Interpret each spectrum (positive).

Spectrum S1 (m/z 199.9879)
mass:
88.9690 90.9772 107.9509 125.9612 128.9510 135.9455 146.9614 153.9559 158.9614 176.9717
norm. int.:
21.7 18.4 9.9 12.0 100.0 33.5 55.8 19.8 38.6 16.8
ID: Likely inorganic or metal-containing ion. RT = 9.2 min

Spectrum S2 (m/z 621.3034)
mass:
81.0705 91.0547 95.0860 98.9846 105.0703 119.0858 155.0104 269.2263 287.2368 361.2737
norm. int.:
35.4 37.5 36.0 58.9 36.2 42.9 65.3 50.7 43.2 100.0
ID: Tentatively the lipid LPI 20:4 (C29H49O12P, [M+H]+). RT = 9.0 min.
Fragment ions: 361.2737 C23H37O3+ | 287.2368 C20H31O+ | 269.2263 C20H29+ | 155.0104 C3H8O5P+ | 119.0858 C9H11+ | 105.0703 C8H9+ | 98.9846 H4O4P+ | 95.0860 C7H11+ | 91.0547 C7H7+ | 81.0705 C6H9+

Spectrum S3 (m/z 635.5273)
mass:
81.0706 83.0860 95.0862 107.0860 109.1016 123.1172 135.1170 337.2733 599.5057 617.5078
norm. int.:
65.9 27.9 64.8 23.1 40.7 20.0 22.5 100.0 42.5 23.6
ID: Likely formula C39H70O6 ([M+H]+, ion C39H71O6+). RT = 10.8 min.
Fragment ions: 599.5057 C39H67O4+ loss of 2 H2O | 135.1170 C10H15+ | 123.1172 C9H15+ | 109.1016 C8H13+ | 107.0860 C8H11+ | 95.0862 C7H11+ | 83.0860 C6H11+ | 81.0706 C6H9+

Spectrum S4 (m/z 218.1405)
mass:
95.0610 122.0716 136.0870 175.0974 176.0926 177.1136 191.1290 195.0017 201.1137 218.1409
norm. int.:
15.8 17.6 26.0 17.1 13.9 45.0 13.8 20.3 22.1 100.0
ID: Tentative composition C11H16N5+. The call may need more than this one scan. RT = 11.1 min.
Fragment ions: 218.1409 C11H16N5+ precursor | 201.1137 C11H13N4+ loss of NH3 | 191.1290 C10H15N4+ loss of HCN | 176.0926 C8H10N5+ loss of C3H6 | 175.0974 C9H11N4+ loss of C2H5N | 136.0870 C7H10N3+ loss of C4H6N2 | 122.0716 C6H8N3+ loss of C5H8N2 | 95.0610 C5H7N2+ loss of C6H9N3

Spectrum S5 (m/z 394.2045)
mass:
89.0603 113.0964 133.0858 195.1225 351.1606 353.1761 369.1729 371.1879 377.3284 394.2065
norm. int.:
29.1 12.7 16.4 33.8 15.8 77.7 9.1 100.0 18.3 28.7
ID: Small ions: 133.0858 C6H13O3+, 113.0964 C7H13O+, 89.0603 C4H9O2+. Commonly read as 133.0858 (polyethylene glycol unit), 89.0603 (polyethylene glycol unit), though other structures fit. RT = 9.8 min

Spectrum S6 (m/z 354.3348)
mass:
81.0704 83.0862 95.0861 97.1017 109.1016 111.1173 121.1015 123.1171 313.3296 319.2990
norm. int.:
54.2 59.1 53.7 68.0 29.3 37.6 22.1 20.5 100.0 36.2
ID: Mass differences fit H2O + NH3 to 319.2990. Small ions: 123.1171 C9H15+, 121.1015 C9H13+, 111.1173 C8H15+, 109.1016 C8H13+, 97.1017 C7H13+, 95.0861 C7H11+, 83.0862 C6H11+, 81.0704 C6H9+. RT = 11.0 min

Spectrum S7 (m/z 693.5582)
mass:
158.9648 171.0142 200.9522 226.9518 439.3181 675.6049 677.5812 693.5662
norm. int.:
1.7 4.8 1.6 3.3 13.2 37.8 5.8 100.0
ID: Likely inorganic or metal-containing ion. RT = 12.1 min

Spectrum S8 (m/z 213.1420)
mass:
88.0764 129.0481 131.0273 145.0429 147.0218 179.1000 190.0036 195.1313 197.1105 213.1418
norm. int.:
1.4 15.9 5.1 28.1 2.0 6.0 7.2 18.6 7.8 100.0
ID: Mass differences fit H2O to 195.1313. RT = 11.1 min

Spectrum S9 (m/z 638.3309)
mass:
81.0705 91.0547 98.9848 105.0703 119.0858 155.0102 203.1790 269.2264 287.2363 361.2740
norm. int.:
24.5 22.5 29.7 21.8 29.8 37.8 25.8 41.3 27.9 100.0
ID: Tentatively the lipid LPI 20:4 (C29H49O12P, [M+NH4]+). RT = 9.0 min.
Fragment ions: 361.2740 C23H37O3+ | 269.2264 C20H29+ | 203.1790 C15H23+ | 155.0102 C3H8O5P+ | 119.0858 C9H11+ | 105.0703 C8H9+ | 98.9848 H4O4P+ | 91.0547 C7H7+ | 81.0705 C6H9+

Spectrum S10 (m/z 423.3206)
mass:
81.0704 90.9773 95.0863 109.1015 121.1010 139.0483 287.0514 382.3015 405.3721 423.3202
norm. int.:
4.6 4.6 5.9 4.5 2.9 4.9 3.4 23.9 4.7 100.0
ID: Small ions: 121.1010 C9H13+, 109.1015 C8H13+, 95.0863 C7H11+, 81.0704 C6H9+. RT = 10.6 min

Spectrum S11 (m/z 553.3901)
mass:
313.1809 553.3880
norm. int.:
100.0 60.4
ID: [M+Na]+ of C30H58O5S; probably CCCCCCCCCCCCOC(=O)CCSCCC(=O)OCCCCCCC(O)CCCCC or a near isomer. Another ion of the same compound would help confirm this. RT = 11.4 min.
Fragment ions: 553.3880 C30H58NaO5S+ precursor | 313.1809 C15H30NaO3S+

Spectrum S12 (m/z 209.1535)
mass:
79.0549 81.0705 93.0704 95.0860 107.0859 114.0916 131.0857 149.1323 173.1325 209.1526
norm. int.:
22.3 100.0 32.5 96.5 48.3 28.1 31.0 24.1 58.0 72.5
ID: Mass differences fit 2 H2O to 173.1325, C2H4O2 to 149.1323. Small ions: 149.1323 C11H17+, 107.0859 C8H11+, 95.0860 C7H11+, 93.0704 C7H9+, 81.0705 C6H9+, 79.0549 C6H7+. RT = 10.5 min

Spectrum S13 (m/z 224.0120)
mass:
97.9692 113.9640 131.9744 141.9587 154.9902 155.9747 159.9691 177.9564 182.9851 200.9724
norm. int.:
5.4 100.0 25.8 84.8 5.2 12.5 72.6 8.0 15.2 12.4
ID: Likely inorganic or metal-containing ion. RT = 9.8 min

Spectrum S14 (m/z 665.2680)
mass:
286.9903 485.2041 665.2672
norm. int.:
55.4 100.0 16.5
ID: Mass differences fit C6H12O6 to 485.2041. Candidate ion formulas, none certain: C30H46KN2O12+ (93% of fragment height). RT = 9.0 min

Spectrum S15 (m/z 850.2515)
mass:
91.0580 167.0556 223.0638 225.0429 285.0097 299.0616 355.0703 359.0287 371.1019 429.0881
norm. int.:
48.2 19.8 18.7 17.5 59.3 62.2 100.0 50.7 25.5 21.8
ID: Likely siloxane background ion. RT = 11.6 min

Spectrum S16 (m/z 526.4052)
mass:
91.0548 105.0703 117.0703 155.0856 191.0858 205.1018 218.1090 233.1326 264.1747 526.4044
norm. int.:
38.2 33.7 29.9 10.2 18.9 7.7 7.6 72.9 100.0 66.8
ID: Candidate ion formulas, none certain: C37H52NO+ (91% of fragment height). Under C37H52NO+: fragments: 264.1747 C19H22N+, 233.1326 C18H17+, 205.1018 C16H13+, 191.0858 C15H11+, 155.0856 C12H11+, 117.0703 C9H9+, 105.0703 C8H9+, 91.0548 C7H7+. RT = 11.2 min

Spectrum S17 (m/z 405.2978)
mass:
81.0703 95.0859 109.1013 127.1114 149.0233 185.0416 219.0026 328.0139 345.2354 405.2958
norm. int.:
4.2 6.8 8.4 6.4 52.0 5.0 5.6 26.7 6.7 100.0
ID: Small ions: 149.0233 C8H5O3+, 109.1013 C8H13+, 95.0859 C7H11+, 81.0703 C6H9+. Commonly read as 149.0233 (phthalate), though other structures fit. RT = 10.3 min

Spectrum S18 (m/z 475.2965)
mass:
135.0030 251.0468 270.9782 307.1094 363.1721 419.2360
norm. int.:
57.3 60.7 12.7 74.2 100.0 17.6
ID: [M+H]+ of C28H43O4P; best candidate, uncertain: bis(2,4-ditert-butylphenyl) hydrogen phosphate, CC(C)(C)c1ccc(OP(=O)(O)Oc2ccc(C(C)(C)C)cc2C(C)(C)C)c(C(C)(C)C)c1. Likely class: Organic phosphoric acids and derivatives. RT = 11.2 min.
Ranked candidates for C28H43O4P [M+H]+: bis(2,4-ditert-butylphenyl) hydrogen phosphate, CC(C)(C)c1ccc(OP(=O)(O)Oc2ccc(C(C)(C)C)cc2C(C)(C)C)c(C(C)(C)C)c1: 0.57 | something else: 0.43
Fragment ions: 419.2360 C24H36O4P+ loss of C4H8 | 363.1721 C20H28O4P+ loss of C8H16 | 307.1094 C16H20O4P+ loss of C12H24 | 251.0468 C12H12O4P+

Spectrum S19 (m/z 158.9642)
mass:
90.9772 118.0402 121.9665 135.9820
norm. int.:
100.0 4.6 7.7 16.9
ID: Likely inorganic or metal-containing ion. RT = 12.0 min

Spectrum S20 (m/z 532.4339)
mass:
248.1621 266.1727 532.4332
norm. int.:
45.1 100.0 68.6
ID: Candidate ion formulas, none certain: C31H59NNaO4+ (65% of fragment height). RT = 11.5 min

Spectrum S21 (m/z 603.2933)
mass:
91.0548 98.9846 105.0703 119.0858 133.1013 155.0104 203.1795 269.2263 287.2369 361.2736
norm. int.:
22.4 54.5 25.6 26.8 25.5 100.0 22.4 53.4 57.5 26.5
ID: Tentative composition C29H48O11P+. RT = 9.0 min.
Fragment ions: 361.2736 C23H37O3+ | 287.2369 C20H31O+ | 269.2263 C20H29+ | 203.1795 C15H23+ | 155.0104 C3H8O5P+ | 133.1013 C10H13+ | 119.0858 C9H11+ | 105.0703 C8H9+ | 98.9846 H4O4P+ | 91.0548 C7H7+

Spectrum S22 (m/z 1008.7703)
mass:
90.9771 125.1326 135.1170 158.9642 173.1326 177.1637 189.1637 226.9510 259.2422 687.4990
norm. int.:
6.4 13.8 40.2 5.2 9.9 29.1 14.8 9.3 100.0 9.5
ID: Small ions: 173.1326 C13H17+, 135.1170 C10H15+, 125.1326 C9H17+. RT = 12.4 min

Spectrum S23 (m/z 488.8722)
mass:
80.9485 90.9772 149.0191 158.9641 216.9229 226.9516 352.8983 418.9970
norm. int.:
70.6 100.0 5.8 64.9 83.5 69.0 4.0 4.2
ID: Likely inorganic or metal-containing ion. RT = 12.4 min

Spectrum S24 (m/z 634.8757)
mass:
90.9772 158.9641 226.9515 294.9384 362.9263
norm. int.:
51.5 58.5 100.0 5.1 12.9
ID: Likely inorganic or metal-containing ion. RT = 11.2 min

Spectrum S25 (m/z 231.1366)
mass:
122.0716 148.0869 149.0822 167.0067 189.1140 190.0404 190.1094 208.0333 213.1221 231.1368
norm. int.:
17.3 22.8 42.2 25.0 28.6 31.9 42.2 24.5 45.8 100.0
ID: Small ions: 149.0822 C7H9N4+, 148.0869 C8H10N3+, 122.0716 C6H8N3+. RT = 11.1 min

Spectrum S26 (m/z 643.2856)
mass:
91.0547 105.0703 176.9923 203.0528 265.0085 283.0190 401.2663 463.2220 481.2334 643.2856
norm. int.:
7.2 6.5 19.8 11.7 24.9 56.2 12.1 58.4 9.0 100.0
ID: Tentatively the lipid LPI 20:4 (C29H49O12P, [M+Na]+). RT = 9.0 min.
Fragment ions: 643.2856 C29H49NaO12P+ precursor | 481.2334 C23H39NaO7P+ loss of C6H10O5 | 463.2220 C23H37NaO6P+ loss of C6H12O6 | 283.0190 C6H13NaO9P+ | 265.0085 C6H11NaO8P+ | 203.0528 C6H12NaO6+ | 176.9923 C3H7NaO5P+ | 105.0703 C8H9+ | 91.0547 C7H7+

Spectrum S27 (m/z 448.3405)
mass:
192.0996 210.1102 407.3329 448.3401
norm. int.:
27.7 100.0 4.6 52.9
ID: Tentative composition C25H47NNaO4+. RT = 10.7 min.
Fragment ions: 448.3401 C25H47NNaO4+ precursor | 210.1102 C9H17NNaO3+ | 192.0996 C9H15NNaO2+

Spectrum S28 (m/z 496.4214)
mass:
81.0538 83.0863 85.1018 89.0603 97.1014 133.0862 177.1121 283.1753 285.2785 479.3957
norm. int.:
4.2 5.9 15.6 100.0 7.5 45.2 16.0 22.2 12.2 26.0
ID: [M+NH4]+ of C26H54O7; a weak lead is 3,6,9,12,15,18-Hexaoxadotriacontan-1-ol, CCCCCCCCCCCCCCOCCOCCOCCOCCOCCOCCO or something close to it. RT = 10.3 min.
Ranked candidates for C26H54O7 [M+NH4]+: 3,6,9,12,15,18-Hexaoxadotriacontan-1-ol, CCCCCCCCCCCCCCOCCOCCOCCOCCOCCOCCO: 0.56 | something else: 0.44
Fragment ions: 479.3957 C26H55O7+ loss of NH3 | 283.1753 C12H27O7+ | 97.1014 C7H13+ | 85.1018 C6H13+ | 83.0863 C6H11+

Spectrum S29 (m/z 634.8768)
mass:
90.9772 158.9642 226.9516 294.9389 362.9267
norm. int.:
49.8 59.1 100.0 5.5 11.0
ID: Likely inorganic or metal-containing ion. RT = 11.7 min

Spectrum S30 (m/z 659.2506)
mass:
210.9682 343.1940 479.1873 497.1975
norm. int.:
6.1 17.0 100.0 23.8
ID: Mass differences fit C6H10O5 to 497.1975, C6H12O6 to 479.1873. RT = 9.0 min

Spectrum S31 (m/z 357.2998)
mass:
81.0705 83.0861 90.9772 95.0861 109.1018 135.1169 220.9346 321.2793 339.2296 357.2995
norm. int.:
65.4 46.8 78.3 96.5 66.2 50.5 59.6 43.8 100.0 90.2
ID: Likely formula C21H40O4 ([M+H]+, ion C21H41O4+). RT = 10.1 min.
Fragment ions: 357.2995 C21H41O4+ precursor | 321.2793 C21H37O2+ loss of 2 H2O | 135.1169 C10H15+ | 109.1018 C8H13+ | 95.0861 C7H11+ | 83.0861 C6H11+ | 81.0705 C6H9+

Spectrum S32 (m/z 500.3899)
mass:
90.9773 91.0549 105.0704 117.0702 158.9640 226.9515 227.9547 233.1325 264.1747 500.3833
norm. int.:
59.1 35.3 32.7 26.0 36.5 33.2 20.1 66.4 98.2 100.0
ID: Small ions: 117.0702 C9H9+, 105.0704 C8H9+, 91.0549 C7H7+. Commonly read as 91.0549 (benzyl or tropylium), though other structures fit. RT = 11.2 min

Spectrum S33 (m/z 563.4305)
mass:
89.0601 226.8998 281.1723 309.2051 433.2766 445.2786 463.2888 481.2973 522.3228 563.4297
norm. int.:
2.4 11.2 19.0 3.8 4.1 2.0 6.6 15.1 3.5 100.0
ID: Small ions: 89.0601 C4H9O2+. RT = 10.9 min

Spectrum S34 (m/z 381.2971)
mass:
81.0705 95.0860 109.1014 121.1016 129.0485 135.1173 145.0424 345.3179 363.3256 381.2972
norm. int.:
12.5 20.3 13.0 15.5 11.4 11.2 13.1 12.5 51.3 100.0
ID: Tentative composition C21H42NaO4+. RT = 10.6 min.
Fragment ions: 381.2972 C21H42NaO4+ precursor | 135.1173 C10H15+ | 121.1016 C9H13+ | 109.1014 C8H13+ | 95.0860 C7H11+ | 81.0705 C6H9+

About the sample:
Acquired on: Q Exactive
Preparation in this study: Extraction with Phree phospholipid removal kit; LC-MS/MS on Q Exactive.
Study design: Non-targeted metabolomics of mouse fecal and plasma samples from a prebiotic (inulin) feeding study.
Run type: pooled QC
Project: Plasma and Fecal Samples
Accession: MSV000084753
